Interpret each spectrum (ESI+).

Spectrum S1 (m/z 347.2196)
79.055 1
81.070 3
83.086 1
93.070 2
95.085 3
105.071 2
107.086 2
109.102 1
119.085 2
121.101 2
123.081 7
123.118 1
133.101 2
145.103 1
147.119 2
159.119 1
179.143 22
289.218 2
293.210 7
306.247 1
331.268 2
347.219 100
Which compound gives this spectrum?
Likely formula C19H32O4 ([M+Na]+, ion C19H32NaO4+). Retention 324 s.
Peaks: 79.055 C6H7+; 81.070 C6H9+; 83.086 C6H11+; 93.070 C7H9+; 95.085 C7H11+; 107.086 C8H11+; 119.085 C9H11+; 121.101 C9H13+; 123.081 C8H11O+; 133.101 C10H13+; 179.143 C12H19O+; 289.218 C19H29O2+; 347.219 C19H32NaO4+ precursor

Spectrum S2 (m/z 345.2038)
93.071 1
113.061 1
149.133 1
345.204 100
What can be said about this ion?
Likely formula C19H30O4 ([M+Na]+, ion C19H30NaO4+). Retention 320 s.
Peaks: 93.071 C7H9+; 113.061 C6H9O2+; 149.133 C11H17+; 345.204 C19H30NaO4+ precursor
Possible structures for C19H30O4 [M+Na]+ (probability): 7% CC1OC(=O)C(=CCCCCCCCCCC=CC2CO2)C1O (in silico); 5% monacolin L acid, CC1C=C2C=CC(C)C(CCC(O)CC(O)CC(=O)O)C2CC1; 88% other

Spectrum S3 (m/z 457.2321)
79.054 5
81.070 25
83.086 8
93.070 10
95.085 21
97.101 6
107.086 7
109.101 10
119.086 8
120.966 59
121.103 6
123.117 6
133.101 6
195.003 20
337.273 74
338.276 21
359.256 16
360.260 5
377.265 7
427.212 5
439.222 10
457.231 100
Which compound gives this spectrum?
Composition C21H39NaO7P+; not identified further. Retention 312 s.

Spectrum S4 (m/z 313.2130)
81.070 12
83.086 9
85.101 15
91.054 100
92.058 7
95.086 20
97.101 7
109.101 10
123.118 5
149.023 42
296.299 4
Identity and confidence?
Tentative composition C16H29N2O4+. This scan alone may not settle the call. Retention 318 s.
Peaks: 81.070 C6H9+; 83.086 C6H11+; 85.101 C6H13+; 91.054 C7H7+; 95.086 C7H11+; 97.101 C7H13+; 109.101 C8H13+; 149.023 C8H5O3+

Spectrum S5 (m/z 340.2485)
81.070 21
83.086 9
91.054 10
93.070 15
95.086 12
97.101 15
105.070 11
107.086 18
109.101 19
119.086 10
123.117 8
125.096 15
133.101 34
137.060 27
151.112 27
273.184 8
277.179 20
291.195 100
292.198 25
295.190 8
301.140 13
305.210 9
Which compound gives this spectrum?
A weak lead: FA 18:4;O2 methyl ester, C19H30O4, [M+NH4]+. Retention 320 s.
Peaks: 81.070 C6H9+; 83.086 C6H11+; 91.054 C7H7+; 93.070 C7H9+; 95.086 C7H11+; 97.101 C7H13+; 105.070 C8H9+; 107.086 C8H11+; 109.101 C8H13+; 119.086 C9H11+; 123.117 C9H15+; 125.096 C8H13O+; 133.101 C10H13+; 137.060 C8H9O2+; 151.112 C10H15O+; 273.184 C18H25O2+; 277.179 C17H25O3+; 291.195 C18H27O3+; 295.190 C17H27O4+; 305.210 C19H29O3+

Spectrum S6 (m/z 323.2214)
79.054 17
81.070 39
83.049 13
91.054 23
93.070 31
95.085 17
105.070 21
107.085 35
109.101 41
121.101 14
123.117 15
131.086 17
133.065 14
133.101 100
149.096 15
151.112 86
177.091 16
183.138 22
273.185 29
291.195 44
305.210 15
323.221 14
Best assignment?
A weak lead: FA 18:4;O2 methyl ester, C19H30O4, [M+H]+. Retention 322 s.
Peaks: 79.054 C6H7+; 81.070 C6H9+; 83.049 C5H7O+; 91.054 C7H7+; 93.070 C7H9+; 95.085 C7H11+; 105.070 C8H9+; 107.085 C8H11+; 109.101 C8H13+; 121.101 C9H13+; 123.117 C9H15+; 131.086 C10H11+; 133.065 C9H9O+; 133.101 C10H13+; 149.096 C10H13O+; 151.112 C10H15O+; 177.091 C11H13O2+; 183.138 C11H19O2+; 273.185 C18H25O2+; 291.195 C18H27O3+; 305.210 C19H29O3+; 323.221 C19H31O4+ precursor

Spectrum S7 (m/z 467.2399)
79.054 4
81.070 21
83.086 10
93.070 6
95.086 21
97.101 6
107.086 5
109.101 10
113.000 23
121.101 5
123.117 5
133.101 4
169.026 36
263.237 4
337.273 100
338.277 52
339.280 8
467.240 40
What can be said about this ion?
Small ions: 123.117 C9H15+, 121.101 C9H13+, 109.101 C8H13+, 97.101 C7H13+, 95.086 C7H11+, 93.070 C7H9+, 83.086 C6H11+, 81.070 C6H9+. Retention 316 s.

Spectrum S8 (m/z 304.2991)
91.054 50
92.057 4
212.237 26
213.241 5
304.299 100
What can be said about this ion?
[M]+ of C21H38N; probably Benzododecinium, CCCCCCCCCCCC[N+](C)(C)Cc1ccccc1 or a near isomer. Retention 310 s.
Peaks: 91.054 C7H7+; 212.237 C14H30N+; 304.299 C21H38N+ precursor
Possible structures for C21H38N [M]+ (probability): 80% Benzododecinium, CCCCCCCCCCCC[N+](C)(C)Cc1ccccc1; 20% other

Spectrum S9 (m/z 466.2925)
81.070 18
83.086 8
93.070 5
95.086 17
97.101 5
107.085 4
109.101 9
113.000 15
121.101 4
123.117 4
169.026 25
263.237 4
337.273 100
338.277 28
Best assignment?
[M+NH4]+ of C22H41O7P; a weak lead is CCCCCC=CCC=CCCCCCCCC(=O)OCC(O)COP(=O)(O)OC or something close to it. Retention 316 s.
Peaks: 81.070 C6H9+; 83.086 C6H11+; 93.070 C7H9+; 95.086 C7H11+; 97.101 C7H13+; 107.085 C8H11+; 109.101 C8H13+; 113.000 CH6O4P+; 121.101 C9H13+; 123.117 C9H15+; 169.026 C4H10O5P+; 263.237 C18H31O+; 337.273 C21H37O3+
Possible structures for C22H41O7P [M+NH4]+ (probability): 52% CCCCCC=CCC=CCCCCCCCC(=O)OCC(O)COP(=O)(O)OC; 4% CCCCCC=CCC=CCCCCCCCC(=O)OC(CO)COP(=O)(O)OC (in silico); 44% other

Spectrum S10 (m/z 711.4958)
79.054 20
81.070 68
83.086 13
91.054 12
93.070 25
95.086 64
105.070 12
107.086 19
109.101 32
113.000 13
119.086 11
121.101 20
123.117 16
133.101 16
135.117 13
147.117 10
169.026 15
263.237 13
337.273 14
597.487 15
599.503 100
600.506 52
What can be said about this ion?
[M+H]+ of C40H71O8P; a weak lead is CCCCCC=CCC=CCCCCCCCC(=O)OCC(COP(=O)(O)OC)OC(=O)CCCCCCCC=CCC=CCCCCC or something close to it. Retention 321 s.
Peaks: 79.054 C6H7+; 81.070 C6H9+; 83.086 C6H11+; 91.054 C7H7+; 93.070 C7H9+; 95.086 C7H11+; 105.070 C8H9+; 107.086 C8H11+; 109.101 C8H13+; 113.000 CH6O4P+; 119.086 C9H11+; 121.101 C9H13+; 123.117 C9H15+; 133.101 C10H13+; 135.117 C10H15+; 147.117 C11H15+; 169.026 C4H10O5P+; 263.237 C18H31O+; 337.273 C21H37O3+; 599.503 C39H67O4+
Possible structures for C40H71O8P [M+H]+ (probability): 56% CCCCCC=CCC=CCCCCCCCC(=O)OCC(COP(=O)(O)OC)OC(=O)CCCCCCCC=CCC=CCCCCC; 44% other

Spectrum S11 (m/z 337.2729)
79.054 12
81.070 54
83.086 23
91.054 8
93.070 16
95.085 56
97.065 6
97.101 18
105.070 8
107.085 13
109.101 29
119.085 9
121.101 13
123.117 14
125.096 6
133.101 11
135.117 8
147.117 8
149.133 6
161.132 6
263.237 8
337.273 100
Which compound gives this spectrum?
A weak lead: MG 18:2, C21H38O4, [M+H-H2O]+. Retention 310 s.
Peaks: 79.054 C6H7+; 81.070 C6H9+; 83.086 C6H11+; 91.054 C7H7+; 93.070 C7H9+; 95.085 C7H11+; 97.065 C6H9O+; 97.101 C7H13+; 105.070 C8H9+; 107.085 C8H11+; 109.101 C8H13+; 119.085 C9H11+; 121.101 C9H13+; 123.117 C9H15+; 125.096 C8H13O+; 133.101 C10H13+; 135.117 C10H15+; 147.117 C11H15+; 149.133 C11H17+; 161.132 C12H17+; 263.237 C18H31O+; 337.273 C21H37O3+ precursor

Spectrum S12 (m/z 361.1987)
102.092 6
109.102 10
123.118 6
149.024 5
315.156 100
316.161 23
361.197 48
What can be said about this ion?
Tentative composition C19H30NaO5+. Another ion of the same compound would help confirm this. Retention 309 s.
Peaks: 123.118 C9H15+; 149.024 C8H5O3+; 315.156 C17H24NaO4+; 361.197 C19H30NaO5+ precursor

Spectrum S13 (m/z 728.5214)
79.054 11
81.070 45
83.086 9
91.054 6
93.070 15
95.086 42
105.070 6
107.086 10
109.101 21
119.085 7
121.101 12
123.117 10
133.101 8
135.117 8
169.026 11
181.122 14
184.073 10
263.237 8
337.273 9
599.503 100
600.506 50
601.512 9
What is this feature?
[M+NH4]+ of C40H71O8P; probably CCCCCC=CCC=CCCCCCCCC(=O)OCC(COP(=O)(O)OC)OC(=O)CCCCCCCC=CCC=CCCCCC or a near isomer. Retention 318 s.
Peaks: 79.054 C6H7+; 81.070 C6H9+; 83.086 C6H11+; 91.054 C7H7+; 93.070 C7H9+; 95.086 C7H11+; 105.070 C8H9+; 107.086 C8H11+; 109.101 C8H13+; 119.085 C9H11+; 121.101 C9H13+; 123.117 C9H15+; 133.101 C10H13+; 135.117 C10H15+; 169.026 C4H10O5P+; 181.122 C11H17O2+; 184.073 C5H15NO4P+; 263.237 C18H31O+; 337.273 C21H37O3+; 599.503 C39H67O4+
Possible structures for C40H71O8P [M+NH4]+ (probability): 72% CCCCCC=CCC=CCCCCCCCC(=O)OCC(COP(=O)(O)OC)OC(=O)CCCCCCCC=CCC=CCCCCC; 3% CCC=CCC=CCC=CCCCCCCCCCC(=O)OC(COC(=O)CCCCCCCC=CCCCCCC)COP(=O)(O)OC; 25% other

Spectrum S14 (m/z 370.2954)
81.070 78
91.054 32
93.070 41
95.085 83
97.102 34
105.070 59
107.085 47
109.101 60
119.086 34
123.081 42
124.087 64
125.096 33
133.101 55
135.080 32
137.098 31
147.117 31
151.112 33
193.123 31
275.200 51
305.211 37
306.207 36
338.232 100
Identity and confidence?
Likely formula C21H36O4 ([M+NH4]+, ion C21H40NO4+). Retention 310 s.
Peaks: 81.070 C6H9+; 91.054 C7H7+; 93.070 C7H9+; 95.085 C7H11+; 105.070 C8H9+; 107.085 C8H11+; 109.101 C8H13+; 119.086 C9H11+; 123.081 C8H11O+; 125.096 C8H13O+; 133.101 C10H13+; 135.080 C9H11O+; 147.117 C11H15+; 151.112 C10H15O+; 193.123 C12H17O2+; 275.200 C18H27O2+

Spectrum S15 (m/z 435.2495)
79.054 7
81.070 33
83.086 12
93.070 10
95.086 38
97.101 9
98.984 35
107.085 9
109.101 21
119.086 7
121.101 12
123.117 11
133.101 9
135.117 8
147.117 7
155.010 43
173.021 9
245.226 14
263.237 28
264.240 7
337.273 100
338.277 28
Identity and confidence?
A weak lead: LPA 18:2, C21H39O7P, [M+H]+. Retention 311 s.
Peaks: 79.054 C6H7+; 81.070 C6H9+; 83.086 C6H11+; 93.070 C7H9+; 95.086 C7H11+; 97.101 C7H13+; 98.984 H4O4P+; 107.085 C8H11+; 109.101 C8H13+; 119.086 C9H11+; 121.101 C9H13+; 123.117 C9H15+; 133.101 C10H13+; 135.117 C10H15+; 147.117 C11H15+; 155.010 C3H8O5P+; 173.021 C3H10O6P+; 245.226 C18H29+; 263.237 C18H31O+; 337.273 C21H37O3+

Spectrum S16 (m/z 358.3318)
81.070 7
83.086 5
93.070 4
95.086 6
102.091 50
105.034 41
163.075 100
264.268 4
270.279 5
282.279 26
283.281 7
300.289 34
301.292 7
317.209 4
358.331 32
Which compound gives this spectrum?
Likely formula C21H43NO3 ([M+H]+, ion C21H44NO3+). Retention 316 s.

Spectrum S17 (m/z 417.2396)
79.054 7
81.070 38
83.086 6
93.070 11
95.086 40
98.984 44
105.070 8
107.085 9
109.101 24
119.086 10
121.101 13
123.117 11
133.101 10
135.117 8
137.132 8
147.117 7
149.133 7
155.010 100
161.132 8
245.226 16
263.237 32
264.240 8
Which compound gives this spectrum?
Tentative composition C21H38O6P+. Retention 311 s.
Peaks: 79.054 C6H7+; 81.070 C6H9+; 83.086 C6H11+; 93.070 C7H9+; 95.086 C7H11+; 98.984 H4O4P+; 105.070 C8H9+; 107.085 C8H11+; 109.101 C8H13+; 119.086 C9H11+; 121.101 C9H13+; 123.117 C9H15+; 133.101 C10H13+; 135.117 C10H15+; 137.132 C10H17+; 147.117 C11H15+; 149.133 C11H17+; 155.010 C3H8O5P+; 161.132 C12H17+; 245.226 C18H29+; 263.237 C18H31O+
Possible structures for C21H37O6P [M+H]+ (probability): 43% CPA(18:2(9Z,12Z)/0:0), CCCCCC=CCC=CCCCCCCCC(=O)OCC1COP(=O)(O)O1; 57% other

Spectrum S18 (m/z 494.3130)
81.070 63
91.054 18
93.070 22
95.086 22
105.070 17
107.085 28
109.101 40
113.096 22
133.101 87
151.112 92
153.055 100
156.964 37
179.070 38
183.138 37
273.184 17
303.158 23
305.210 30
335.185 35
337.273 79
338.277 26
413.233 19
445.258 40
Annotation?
Likely formula C27H40O7 ([M+NH4]+, ion C27H44NO7+). This scan alone may not settle the call. Retention 315 s.
Peaks: 81.070 C6H9+; 91.054 C7H7+; 93.070 C7H9+; 95.086 C7H11+; 105.070 C8H9+; 107.085 C8H11+; 109.101 C8H13+; 113.096 C7H13O+; 133.101 C10H13+; 151.112 C10H15O+; 153.055 C8H9O3+; 179.070 C10H11O3+; 183.138 C11H19O2+; 273.184 C18H25O2+; 303.158 C18H23O4+; 305.210 C19H29O3+; 335.185 C19H27O5+; 337.273 C21H37O3+; 413.233 C25H33O5+; 445.258 C26H37O6+

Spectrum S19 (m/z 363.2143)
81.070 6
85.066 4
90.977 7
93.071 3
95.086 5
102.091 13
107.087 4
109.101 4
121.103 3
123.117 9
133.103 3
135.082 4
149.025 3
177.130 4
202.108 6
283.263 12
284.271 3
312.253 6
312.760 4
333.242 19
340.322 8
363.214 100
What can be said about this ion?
Small ions: 123.117 C9H15+, 109.101 C8H13+, 102.091 C5H12NO+, 95.086 C7H11+, 93.071 C7H9+, 81.070 C6H9+. Retention 323 s.

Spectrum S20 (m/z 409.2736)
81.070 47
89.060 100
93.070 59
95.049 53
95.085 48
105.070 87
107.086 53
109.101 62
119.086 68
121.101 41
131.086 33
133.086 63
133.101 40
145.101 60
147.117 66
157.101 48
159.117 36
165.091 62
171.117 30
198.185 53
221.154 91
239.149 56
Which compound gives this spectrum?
Small ions: 171.117 C13H15+, 159.117 C12H15+, 157.101 C12H13+, 147.117 C11H15+, 145.101 C11H13+, 133.101 C10H13+, 131.086 C10H11+, 121.101 C9H13+, 119.086 C9H11+, 109.101 C8H13+, 107.086 C8H11+, 105.070 C8H9+, 95.085 C7H11+, 93.070 C7H9+, 89.060 C4H9O2+, 81.070 C6H9+. Retention 322 s.

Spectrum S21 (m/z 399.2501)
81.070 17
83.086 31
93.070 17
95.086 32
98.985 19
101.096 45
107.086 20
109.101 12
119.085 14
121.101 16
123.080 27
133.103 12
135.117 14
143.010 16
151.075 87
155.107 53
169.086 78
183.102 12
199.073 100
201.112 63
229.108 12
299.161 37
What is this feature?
Tentatively Tri(butoxyethyl)phosphate, CCCCOCCOP(=O)(OCCOCCCC)OCCOCCCC (C18H39O7P, [M+H]+). Class: Organic phosphoric acids and derivatives. This scan alone may not settle the call. Retention 317 s.
Peaks: 81.070 C6H9+; 83.086 C6H11+; 93.070 C7H9+; 95.086 C7H11+; 101.096 C6H13O+; 107.086 C8H11+; 109.101 C8H13+; 119.085 C9H11+; 121.101 C9H13+; 123.080 C8H11O+; 135.117 C10H15+; 143.010 C2H8O5P+; 151.075 C9H11O2+; 155.107 C9H15O2+; 169.086 C9H13O3+; 183.102 C10H15O3+; 199.073 C6H16O5P+; 201.112 C10H17O4+; 299.161 C12H28O6P+
Possible structures for C18H39O7P [M+H]+ (probability): 66% Tri(butoxyethyl)phosphate, CCCCOCCOP(=O)(OCCOCCCC)OCCOCCCC; 11% tris(6-hydroxyhexyl) phosphate, O=P(OCCCCCCO)(OCCCCCCO)OCCCCCCO; 3% tris[2-(2-methylpropoxy)ethyl] phosphate, CC(C)COCCOP(=O)(OCCOCC(C)C)OCCOCC(C)C; 20% other

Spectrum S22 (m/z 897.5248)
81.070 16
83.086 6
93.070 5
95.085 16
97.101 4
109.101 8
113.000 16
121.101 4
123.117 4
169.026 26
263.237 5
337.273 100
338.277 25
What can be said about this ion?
Likely formula C22H41O7P ([2M+H]+, ion C44H83O14P2+). Another ion of the same compound would help confirm this. Retention 316 s.
Peaks: 81.070 C6H9+; 83.086 C6H11+; 93.070 C7H9+; 95.085 C7H11+; 97.101 C7H13+; 109.101 C8H13+; 113.000 CH6O4P+; 121.101 C9H13+; 123.117 C9H15+; 169.026 C4H10O5P+; 263.237 C18H31O+; 337.273 C21H37O3+

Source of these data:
Source: Zea mays with Bacillus subtilis
Instrument: Q-Exactive
Preparation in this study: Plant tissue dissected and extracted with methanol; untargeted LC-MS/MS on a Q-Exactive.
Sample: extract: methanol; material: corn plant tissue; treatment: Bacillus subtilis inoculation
Study: Corn-Bacillus Interaction V
